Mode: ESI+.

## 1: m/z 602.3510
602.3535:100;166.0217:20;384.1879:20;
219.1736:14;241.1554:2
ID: Likely Cn1c(=O)n(Cc2cc(C(C)(C)C)c(O)c(C(C)(C)C)c2)c(=O)n(Cc2cc(C(C)(C)C)c(O)c(C(C)(C)C)c2)c1=O (C34H49N3O5, [M+Na]+). Class: Benzene and substituted derivatives. Confidence 0.77. Elutes at 25.8 min.
Structure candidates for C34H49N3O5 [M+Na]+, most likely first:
Cn1c(=O)n(Cc2cc(C(C)(C)C)c(O)c(C(C)(C)C)c2)c(=O)n(Cc2cc(C(C)(C)C)c(O)c(C(C)(C)C)c2)c1=O, p=0.77
something else, p=0.23

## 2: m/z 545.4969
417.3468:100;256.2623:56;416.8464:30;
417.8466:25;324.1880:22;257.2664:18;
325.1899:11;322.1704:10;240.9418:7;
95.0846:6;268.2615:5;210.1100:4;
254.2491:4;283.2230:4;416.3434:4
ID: Tentative composition C33H66N2NaO2+. This ion alone may not settle the call. Elutes at 23.8 min.

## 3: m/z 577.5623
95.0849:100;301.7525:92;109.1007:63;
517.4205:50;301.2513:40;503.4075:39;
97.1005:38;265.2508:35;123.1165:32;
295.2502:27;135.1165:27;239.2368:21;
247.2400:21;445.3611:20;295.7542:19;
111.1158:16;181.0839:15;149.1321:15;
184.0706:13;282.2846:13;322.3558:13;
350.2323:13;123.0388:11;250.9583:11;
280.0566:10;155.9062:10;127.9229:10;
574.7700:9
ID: Small ions: 135.1165 C10H15+, 123.1165 C9H15+, 109.1007 C8H13+, 97.1005 C7H13+, 95.0849 C7H11+. Formula: undetermined. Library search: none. Elutes at 25.9 min.

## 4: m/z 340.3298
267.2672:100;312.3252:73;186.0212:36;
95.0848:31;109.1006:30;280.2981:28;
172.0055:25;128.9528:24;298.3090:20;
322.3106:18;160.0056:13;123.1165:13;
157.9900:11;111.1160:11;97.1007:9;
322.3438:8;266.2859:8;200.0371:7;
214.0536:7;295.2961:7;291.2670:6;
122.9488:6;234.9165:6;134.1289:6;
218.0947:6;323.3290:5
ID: Small ions: 123.1165 C9H15+, 111.1160 C8H15+, 109.1006 C8H13+, 97.1007 C7H13+, 95.0848 C7H11+. Formula: undetermined. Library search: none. Elutes at 24.5 min.

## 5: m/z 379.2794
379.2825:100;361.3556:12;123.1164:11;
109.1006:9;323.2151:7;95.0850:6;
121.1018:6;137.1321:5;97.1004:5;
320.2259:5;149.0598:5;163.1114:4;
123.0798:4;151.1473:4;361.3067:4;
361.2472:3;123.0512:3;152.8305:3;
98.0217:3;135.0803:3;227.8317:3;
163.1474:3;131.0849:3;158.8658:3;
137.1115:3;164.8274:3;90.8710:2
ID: Composition C21H40NaO4+; not identified further. This ion alone may not settle the call. Elutes at 26.2 min.

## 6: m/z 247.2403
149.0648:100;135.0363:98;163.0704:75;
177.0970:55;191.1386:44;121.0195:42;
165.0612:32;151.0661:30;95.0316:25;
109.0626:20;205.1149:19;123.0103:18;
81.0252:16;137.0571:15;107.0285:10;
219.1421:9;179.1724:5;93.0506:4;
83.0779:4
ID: Composition C18H31+; not identified further. This scan alone may not settle the call. Some main peaks are unassigned, so the spectrum may be mixed. Elutes at 24.4 min.

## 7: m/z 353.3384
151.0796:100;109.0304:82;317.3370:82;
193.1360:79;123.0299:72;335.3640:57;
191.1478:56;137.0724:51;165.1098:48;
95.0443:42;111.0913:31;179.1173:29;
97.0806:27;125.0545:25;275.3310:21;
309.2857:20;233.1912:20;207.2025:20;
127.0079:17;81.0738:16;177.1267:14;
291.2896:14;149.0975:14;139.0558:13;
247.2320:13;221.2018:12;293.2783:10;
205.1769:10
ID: Composition C23H45O2+; not identified further. This scan alone may not settle the call. Some main peaks are unassigned, so the spectrum may be mixed. Elutes at 23.8 min.

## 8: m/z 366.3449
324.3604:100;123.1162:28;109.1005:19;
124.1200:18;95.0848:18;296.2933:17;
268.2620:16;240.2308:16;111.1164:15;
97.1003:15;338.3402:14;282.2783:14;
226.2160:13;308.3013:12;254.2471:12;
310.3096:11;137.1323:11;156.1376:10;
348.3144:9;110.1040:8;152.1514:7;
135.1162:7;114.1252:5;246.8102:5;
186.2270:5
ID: Small ions: 123.1162 C9H15+, 111.1164 C8H15+, 109.1005 C8H13+, 97.1003 C7H13+, 95.0848 C7H11+. Formula: undetermined. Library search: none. Elutes at 26.3 min.

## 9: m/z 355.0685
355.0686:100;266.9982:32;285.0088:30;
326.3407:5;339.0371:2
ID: Reads as siloxane background ion. Confidence 0.95. Elutes at 25.4 min.

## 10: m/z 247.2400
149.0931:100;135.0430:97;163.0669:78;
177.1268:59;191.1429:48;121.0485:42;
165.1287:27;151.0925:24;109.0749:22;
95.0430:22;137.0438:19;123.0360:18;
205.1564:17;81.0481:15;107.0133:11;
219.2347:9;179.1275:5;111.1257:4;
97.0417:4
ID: Composition C18H31+; not identified further. This scan alone may not settle the call. Some main peaks are unassigned, so the spectrum may be mixed. Elutes at 25.6 min.

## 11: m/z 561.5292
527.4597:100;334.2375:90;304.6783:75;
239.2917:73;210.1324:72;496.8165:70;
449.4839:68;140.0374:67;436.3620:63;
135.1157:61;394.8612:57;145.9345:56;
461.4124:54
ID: Tentative composition C34H70N2NaO2+. This ion alone may not settle the call. Elutes at 26.6 min.

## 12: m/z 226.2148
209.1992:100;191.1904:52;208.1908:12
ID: Composition C14H28NO+; not identified further. This scan alone may not settle the call. Some main peaks are unassigned, so the spectrum may be mixed. Elutes at 26.7 min.

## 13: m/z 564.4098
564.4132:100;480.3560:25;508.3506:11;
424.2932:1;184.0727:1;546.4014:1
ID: Losses from the precursor: C4H8 to 508.3506. Tentative composition C35H54N3O3+. Confidence 0.52. Elutes at 23.9 min.

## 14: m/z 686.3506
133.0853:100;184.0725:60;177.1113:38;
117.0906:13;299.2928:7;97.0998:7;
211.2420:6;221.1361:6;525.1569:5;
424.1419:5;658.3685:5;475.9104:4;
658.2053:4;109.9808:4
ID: Small ions: 133.0853 C6H13O3+, 117.0906 C6H13O2+. Commonly read as 133.0853 (polyethylene glycol unit), though other structures fit. Formula: undetermined. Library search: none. Elutes at 24.0 min.

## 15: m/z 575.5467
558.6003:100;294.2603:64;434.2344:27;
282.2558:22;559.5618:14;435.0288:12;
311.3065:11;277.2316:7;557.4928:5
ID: Composition C37H71N2O2+; not identified further. This scan alone may not settle the call. Some main peaks are unassigned, so the spectrum may be mixed. Elutes at 24.5 min.

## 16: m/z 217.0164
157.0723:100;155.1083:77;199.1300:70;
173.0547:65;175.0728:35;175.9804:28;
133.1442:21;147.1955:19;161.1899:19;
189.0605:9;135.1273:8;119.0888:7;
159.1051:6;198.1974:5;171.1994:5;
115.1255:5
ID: Formula: undetermined. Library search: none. Elutes at 24.1 min.

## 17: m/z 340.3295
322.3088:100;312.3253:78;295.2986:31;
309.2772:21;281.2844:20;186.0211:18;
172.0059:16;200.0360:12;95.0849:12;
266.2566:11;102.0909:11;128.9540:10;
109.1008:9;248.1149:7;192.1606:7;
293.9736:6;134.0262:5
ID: Small ions: 109.1008 C8H13+, 102.0909 C5H12NO+, 95.0849 C7H11+. Formula: undetermined. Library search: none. Elutes at 25.6 min.

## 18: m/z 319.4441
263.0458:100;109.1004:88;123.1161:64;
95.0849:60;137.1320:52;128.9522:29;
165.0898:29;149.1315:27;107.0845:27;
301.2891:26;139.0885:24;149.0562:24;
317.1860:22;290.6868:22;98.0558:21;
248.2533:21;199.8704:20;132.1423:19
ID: Small ions: 109.1004 C8H13+, 107.0845 C8H11+, 95.0849 C7H11+. Formula: undetermined. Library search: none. Elutes at 25.1 min.

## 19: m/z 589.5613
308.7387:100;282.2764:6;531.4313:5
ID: Tentative composition C38H73N2O2+. This scan alone may not settle the call. Some main peaks are unassigned, so the spectrum may be mixed. Elutes at 25.9 min.

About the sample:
Source: Homo sapiens
Mass spectrometer: LTQ Orbitrap Velos
Study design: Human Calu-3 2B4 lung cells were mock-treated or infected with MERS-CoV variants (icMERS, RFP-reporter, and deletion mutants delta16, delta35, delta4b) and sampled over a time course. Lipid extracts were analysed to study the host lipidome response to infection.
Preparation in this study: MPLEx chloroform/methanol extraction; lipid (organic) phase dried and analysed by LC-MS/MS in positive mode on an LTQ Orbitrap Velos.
Treatment: icMERS-CoV infection
Time: 18 hours
Method: lipidomics, positive mode
Material: Calu-3 2B4 cells
Dataset: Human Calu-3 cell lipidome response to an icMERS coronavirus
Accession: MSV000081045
